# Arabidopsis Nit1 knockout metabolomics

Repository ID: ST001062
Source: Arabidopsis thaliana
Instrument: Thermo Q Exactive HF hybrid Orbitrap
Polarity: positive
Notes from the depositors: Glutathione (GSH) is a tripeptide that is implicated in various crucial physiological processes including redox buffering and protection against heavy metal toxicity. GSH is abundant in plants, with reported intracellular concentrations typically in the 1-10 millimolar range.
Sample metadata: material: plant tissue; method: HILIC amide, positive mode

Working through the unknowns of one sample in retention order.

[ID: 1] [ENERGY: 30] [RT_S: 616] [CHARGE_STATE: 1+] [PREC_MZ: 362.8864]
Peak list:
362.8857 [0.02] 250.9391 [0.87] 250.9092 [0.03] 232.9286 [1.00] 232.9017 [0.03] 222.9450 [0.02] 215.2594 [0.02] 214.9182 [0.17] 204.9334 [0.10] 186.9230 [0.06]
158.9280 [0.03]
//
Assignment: Likely inorganic or metal-containing ion.

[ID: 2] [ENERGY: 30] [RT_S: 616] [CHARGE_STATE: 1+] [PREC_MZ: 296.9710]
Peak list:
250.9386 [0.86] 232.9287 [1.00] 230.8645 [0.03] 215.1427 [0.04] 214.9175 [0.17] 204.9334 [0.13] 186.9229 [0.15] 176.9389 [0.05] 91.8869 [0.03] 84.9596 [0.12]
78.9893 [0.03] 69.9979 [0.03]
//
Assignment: Likely inorganic or metal-containing ion.

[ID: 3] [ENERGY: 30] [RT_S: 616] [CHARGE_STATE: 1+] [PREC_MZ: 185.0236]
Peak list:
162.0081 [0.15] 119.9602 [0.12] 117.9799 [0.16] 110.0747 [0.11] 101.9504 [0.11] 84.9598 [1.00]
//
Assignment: Likely inorganic or metal-containing ion.
